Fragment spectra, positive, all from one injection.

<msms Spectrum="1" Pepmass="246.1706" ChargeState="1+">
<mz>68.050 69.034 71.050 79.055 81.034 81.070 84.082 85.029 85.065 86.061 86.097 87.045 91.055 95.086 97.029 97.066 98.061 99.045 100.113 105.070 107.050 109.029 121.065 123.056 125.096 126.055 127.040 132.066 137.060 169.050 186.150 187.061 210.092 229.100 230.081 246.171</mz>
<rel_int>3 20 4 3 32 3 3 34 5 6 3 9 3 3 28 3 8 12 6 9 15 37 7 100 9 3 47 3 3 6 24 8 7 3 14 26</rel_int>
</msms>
Mass differences fit C2H4O2 to 186.150. By mass alone: 125.096 C8H13O+, 100.113 C6H14N+, 99.045 C5H7O2+, 98.061 C5H8NO+, 87.045 C4H7O2+, 86.061 C4H8NO+, 85.065 C5H9O+, 85.029 C4H5O2+. Retention time: 483 s.

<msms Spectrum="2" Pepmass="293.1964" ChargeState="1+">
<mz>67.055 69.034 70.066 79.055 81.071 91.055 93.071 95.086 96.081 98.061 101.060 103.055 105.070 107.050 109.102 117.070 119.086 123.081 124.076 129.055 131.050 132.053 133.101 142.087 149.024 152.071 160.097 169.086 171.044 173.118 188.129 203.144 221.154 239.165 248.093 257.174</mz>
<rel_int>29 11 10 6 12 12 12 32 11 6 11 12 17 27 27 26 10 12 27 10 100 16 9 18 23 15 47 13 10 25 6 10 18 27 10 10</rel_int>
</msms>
Ion C14H29O6+, likely [M+H]+ of C14H28O6; structure open. Retention time: 486 s.
Peaks:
67.055: C5H7+
69.034: C4H5O+
79.055: C6H7+
81.071: C6H9+
91.055: C7H7+
93.071: C7H9+
95.086: C7H11+
101.060: C5H9O2+
103.055: C8H7+
105.070: C8H9+
107.050: C7H7O+
109.102: C8H13+
117.070: C9H9+
119.086: C9H11+
123.081: C8H11O+
129.055: C6H9O3+
131.050: C9H7O+
133.101: C10H13+
173.118: C9H17O3+
203.144: C14H19O+ loss of H10O5
221.154: C14H21O2+ loss of H8O4
239.165: C14H23O3+ loss of 3 H2O

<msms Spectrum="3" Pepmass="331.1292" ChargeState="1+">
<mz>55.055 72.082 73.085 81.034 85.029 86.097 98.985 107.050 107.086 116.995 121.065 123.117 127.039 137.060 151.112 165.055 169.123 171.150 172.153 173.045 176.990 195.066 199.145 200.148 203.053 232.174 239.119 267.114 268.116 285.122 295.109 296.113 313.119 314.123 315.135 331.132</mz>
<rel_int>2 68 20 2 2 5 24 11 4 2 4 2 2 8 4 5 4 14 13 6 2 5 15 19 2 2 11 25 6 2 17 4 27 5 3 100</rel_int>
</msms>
Best ion formula, uncertain: C17H19N2O5+. This scan alone may not settle the call. Retention time: 487 s.
Peaks:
72.082: C4H10N+
86.097: C5H12N+
107.050: C7H7O+
107.086: C8H11+
121.065: C8H9O+
137.060: C8H9O2+
151.112: C10H15O+
165.055: C9H9O3+
173.045: C7H9O5+
195.066: C10H11O4+
239.119: C15H15N2O+ loss of C2H4O4
267.114: C16H15N2O2+ loss of CH2O2 + H2O
295.109: C17H15N2O3+ loss of 2 H2O
331.132: C17H19N2O5+ precursor

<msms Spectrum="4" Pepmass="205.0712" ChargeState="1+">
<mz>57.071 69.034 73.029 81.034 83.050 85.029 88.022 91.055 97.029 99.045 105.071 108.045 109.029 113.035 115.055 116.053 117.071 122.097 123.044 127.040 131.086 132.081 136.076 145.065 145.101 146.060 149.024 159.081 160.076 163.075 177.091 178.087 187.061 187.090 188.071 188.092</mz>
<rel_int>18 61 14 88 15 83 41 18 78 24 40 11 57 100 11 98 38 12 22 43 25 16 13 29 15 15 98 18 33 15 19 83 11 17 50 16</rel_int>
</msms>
Composition C8H13O6+; not identified further. Retention time: 488 s.

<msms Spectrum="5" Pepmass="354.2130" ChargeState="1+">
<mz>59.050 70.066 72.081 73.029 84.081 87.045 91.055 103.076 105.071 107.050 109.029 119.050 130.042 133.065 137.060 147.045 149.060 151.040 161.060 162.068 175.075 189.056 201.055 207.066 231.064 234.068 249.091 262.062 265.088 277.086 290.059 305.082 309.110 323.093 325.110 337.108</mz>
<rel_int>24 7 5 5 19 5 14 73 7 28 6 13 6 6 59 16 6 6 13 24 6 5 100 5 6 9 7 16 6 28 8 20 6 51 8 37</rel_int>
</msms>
Best ion formula, uncertain: C15H32NO8+. This ion alone may not settle the call. Retention time: 484 s.
Peaks:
59.050: C3H7O+
70.066: C4H8N+
72.081: C4H10N+
73.029: C3H5O2+
84.081: C5H10N+
87.045: C4H7O2+
91.055: C7H7+
103.076: C5H11O2+
105.071: C8H9+
107.050: C7H7O+
109.029: C6H5O2+
119.050: C8H7O+
133.065: C9H9O+
137.060: C8H9O2+
147.045: C9H7O2+
149.060: C9H9O2+
151.040: C8H7O3+
161.060: C10H9O2+
162.068: C10H10O2+•
189.056: C11H9O3+

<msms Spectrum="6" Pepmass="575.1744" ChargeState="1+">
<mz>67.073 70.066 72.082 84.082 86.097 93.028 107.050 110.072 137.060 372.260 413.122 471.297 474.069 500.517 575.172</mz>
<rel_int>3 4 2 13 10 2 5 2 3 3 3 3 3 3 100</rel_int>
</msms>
Mass differences fit C6H10O5 to 413.122. By mass alone: 110.072 C5H8N3+, 107.050 C7H7O+, 86.097 C5H12N+, 84.082 C5H10N+, 72.082 C4H10N+. Possible markers: 110.072 (histidine immonium), 86.097 (leucine or isoleucine immonium), 84.082 (lysine or pipecolate immonium). Retention time: 487 s.

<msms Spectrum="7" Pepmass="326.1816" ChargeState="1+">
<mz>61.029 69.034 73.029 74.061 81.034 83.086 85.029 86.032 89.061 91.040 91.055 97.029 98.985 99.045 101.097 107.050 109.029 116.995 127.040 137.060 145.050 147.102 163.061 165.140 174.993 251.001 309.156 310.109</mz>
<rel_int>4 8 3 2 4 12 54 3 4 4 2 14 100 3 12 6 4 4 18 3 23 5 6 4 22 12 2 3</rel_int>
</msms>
Ion C13H28NO8+, likely [M+NH4]+ of C13H24O8; structure open. Some main peaks are unassigned, so the spectrum may be mixed. Retention time: 482 s.

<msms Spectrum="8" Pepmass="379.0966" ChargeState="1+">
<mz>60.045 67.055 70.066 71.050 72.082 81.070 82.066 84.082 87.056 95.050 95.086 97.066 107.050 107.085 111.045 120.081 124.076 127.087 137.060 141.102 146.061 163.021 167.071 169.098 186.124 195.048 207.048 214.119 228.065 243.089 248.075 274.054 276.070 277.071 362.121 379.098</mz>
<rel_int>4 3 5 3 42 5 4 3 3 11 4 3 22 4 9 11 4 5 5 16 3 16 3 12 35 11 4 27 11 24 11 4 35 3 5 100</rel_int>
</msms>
By mass alone: 169.098 C8H13N2O2+, 167.071 C9H11O3+, 127.087 C6H11N2O+, 120.081 C8H10N+, 111.045 C6H7O2+, 107.050 C7H7O+, 95.086 C7H11+, 95.050 C6H7O+, 87.056 C3H7N2O+, 84.082 C5H10N+, 82.066 C5H8N+, 81.070 C6H9+, 72.082 C4H10N+, 71.050 C4H7O+, 67.055 C5H7+, 60.045 C2H6NO+. Possible markers: 120.081 (phenylalanine immonium). Retention time: 484 s.

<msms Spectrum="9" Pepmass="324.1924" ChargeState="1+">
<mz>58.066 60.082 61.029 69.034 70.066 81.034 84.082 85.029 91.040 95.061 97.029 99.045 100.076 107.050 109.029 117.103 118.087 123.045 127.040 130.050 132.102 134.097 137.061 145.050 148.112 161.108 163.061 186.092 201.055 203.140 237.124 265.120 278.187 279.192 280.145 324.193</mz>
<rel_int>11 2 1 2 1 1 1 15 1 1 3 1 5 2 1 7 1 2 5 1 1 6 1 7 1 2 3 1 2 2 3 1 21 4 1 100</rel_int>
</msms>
Mass differences fit CH2O2 to 278.187. By mass alone: 161.108 C10H13N2+, 137.061 C8H9O2+, 134.097 C9H12N+, 130.050 C5H8NO3+, 127.040 C6H7O3+, 123.045 C7H7O2+, 118.087 C5H12NO2+, 117.103 C5H13N2O+, 109.029 C6H5O2+, 107.050 C7H7O+, 100.076 C5H10NO+, 97.029 C5H5O2+, 95.061 C5H7N2+, 91.040 C3H7O3+, 85.029 C4H5O2+, 81.034 C5H5O+, 70.066 C4H8N+, 61.029 C2H5O2+. Possible markers: 85.029 (the acylcarnitine marker). Retention time: 485 s.

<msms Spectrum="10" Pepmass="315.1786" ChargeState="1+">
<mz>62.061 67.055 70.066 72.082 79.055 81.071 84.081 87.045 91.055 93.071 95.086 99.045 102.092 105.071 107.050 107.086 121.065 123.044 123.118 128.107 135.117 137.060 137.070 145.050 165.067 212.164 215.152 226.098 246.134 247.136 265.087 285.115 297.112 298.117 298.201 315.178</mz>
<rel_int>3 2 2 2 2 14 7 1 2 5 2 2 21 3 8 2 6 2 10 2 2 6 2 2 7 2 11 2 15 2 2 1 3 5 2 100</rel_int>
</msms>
By mass alone: 128.107 C7H14NO+, 123.118 C9H15+, 121.065 C8H9O+, 107.086 C8H11+, 107.050 C7H7O+, 105.071 C8H9+, 102.092 C5H12NO+, 99.045 C5H7O2+, 95.086 C7H11+, 93.071 C7H9+, 91.055 C7H7+, 87.045 C4H7O2+, 84.081 C5H10N+, 79.055 C6H7+, 72.082 C4H10N+, 70.066 C4H8N+, 67.055 C5H7+. Possible markers: 84.081 (lysine or pipecolate immonium). Retention time: 486 s.

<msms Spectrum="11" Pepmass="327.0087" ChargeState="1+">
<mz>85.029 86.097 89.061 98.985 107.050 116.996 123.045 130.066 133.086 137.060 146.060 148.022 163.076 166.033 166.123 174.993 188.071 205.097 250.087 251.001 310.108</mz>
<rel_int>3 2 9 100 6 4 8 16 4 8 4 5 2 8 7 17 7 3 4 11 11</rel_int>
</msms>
Best ion formula, uncertain: C9H19Cl3O4P+. Retention time: 487 s.

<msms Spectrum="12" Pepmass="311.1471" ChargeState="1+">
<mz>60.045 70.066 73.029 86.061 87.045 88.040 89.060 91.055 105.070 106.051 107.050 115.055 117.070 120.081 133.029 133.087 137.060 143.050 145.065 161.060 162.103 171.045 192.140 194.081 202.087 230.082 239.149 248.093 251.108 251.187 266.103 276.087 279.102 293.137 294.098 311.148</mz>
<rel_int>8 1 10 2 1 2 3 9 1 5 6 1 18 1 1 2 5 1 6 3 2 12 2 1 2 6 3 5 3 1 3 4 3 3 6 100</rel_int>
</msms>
Best ion formula, uncertain: C14H24NaO6+. This ion alone may not settle the call. Retention time: 485 s.

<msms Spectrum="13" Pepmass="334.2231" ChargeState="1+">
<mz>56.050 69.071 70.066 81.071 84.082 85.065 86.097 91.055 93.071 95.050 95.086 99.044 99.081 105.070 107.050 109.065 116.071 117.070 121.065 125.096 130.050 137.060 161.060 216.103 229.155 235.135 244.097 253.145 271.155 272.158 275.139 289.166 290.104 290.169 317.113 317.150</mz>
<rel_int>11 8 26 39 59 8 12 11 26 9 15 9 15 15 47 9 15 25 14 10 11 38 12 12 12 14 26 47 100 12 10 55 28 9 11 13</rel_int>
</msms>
Best ion formula, uncertain: C16H32NO6+. This scan alone may not settle the call. Retention time: 483 s.
Peaks:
56.050: C3H6N+
69.071: C5H9+
70.066: C4H8N+
81.071: C6H9+
84.082: C5H10N+
85.065: C5H9O+
86.097: C5H12N+
91.055: C7H7+
93.071: C7H9+
95.050: C6H7O+
95.086: C7H11+
99.044: C5H7O2+
99.081: C6H11O+
105.070: C8H9+
107.050: C7H7O+
109.065: C7H9O+
116.071: C5H10NO2+
117.070: C9H9+
121.065: C8H9O+
125.096: C8H13O+
130.050: C5H8NO3+
137.060: C8H9O2+
161.060: C10H9O2+
235.135: C14H19O3+ loss of C2H13NO3
253.145: C14H21O4+ loss of C2H11NO2
271.155: C14H23O5+ loss of C2H9NO
289.166: C14H25O6+ loss of C2H7N

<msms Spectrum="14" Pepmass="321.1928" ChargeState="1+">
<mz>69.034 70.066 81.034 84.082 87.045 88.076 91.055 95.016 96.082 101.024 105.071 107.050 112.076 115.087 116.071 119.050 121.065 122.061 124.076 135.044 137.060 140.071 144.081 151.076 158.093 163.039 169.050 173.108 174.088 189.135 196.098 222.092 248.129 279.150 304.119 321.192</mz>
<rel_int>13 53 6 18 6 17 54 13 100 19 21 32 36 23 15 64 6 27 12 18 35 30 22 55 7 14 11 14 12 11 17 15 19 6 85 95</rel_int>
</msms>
By mass alone: 174.088 C6H12N3O3+, 173.108 C11H13N2+, 158.093 C6H12N3O2+, 140.071 C7H10NO2+, 124.076 C7H10NO+, 122.061 C7H8NO+, 121.065 C8H9O+, 116.071 C5H10NO2+, 115.087 C5H11N2O+, 112.076 C6H10NO+, 107.050 C7H7O+, 105.071 C8H9+, 101.024 C4H5O3+, 96.082 C6H10N+, 91.055 C7H7+, 88.076 C4H10NO+, 87.045 C4H7O2+, 81.034 C5H5O+, 70.066 C4H8N+, 69.034 C4H5O+. Possible markers: 91.055 (benzyl or tropylium), 70.066 (proline immonium). Retention time: 483 s.

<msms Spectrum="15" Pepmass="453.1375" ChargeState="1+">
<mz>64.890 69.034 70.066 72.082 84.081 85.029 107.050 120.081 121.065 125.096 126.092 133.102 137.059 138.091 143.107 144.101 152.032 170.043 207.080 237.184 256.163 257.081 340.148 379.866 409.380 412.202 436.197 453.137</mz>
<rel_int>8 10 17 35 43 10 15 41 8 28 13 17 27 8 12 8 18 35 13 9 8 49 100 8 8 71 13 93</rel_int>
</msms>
By mass alone: 143.107 C8H15O2+, 133.102 C10H13+, 126.092 C7H12NO+, 125.096 C8H13O+, 120.081 C8H10N+, 107.050 C7H7O+, 85.029 C4H5O2+, 84.081 C5H10N+, 72.082 C4H10N+, 70.066 C4H8N+, 69.034 C4H5O+. Possible markers: 120.081 (phenylalanine immonium), 84.081 (lysine or pipecolate immonium), 70.066 (proline immonium). Retention time: 486 s.

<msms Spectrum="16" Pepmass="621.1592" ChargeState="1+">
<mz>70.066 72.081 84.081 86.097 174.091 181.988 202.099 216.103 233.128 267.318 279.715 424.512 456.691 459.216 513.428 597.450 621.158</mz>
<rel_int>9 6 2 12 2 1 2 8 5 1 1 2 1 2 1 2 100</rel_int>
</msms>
By mass alone: 86.097 C5H12N+, 84.081 C5H10N+, 72.081 C4H10N+, 70.066 C4H8N+. Possible markers: 86.097 (leucine or isoleucine immonium), 70.066 (proline immonium). Retention time: 486 s.

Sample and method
Source: Cyrtopodium glutiniferum
Mass spectrometer: Q Exactive Plus
Study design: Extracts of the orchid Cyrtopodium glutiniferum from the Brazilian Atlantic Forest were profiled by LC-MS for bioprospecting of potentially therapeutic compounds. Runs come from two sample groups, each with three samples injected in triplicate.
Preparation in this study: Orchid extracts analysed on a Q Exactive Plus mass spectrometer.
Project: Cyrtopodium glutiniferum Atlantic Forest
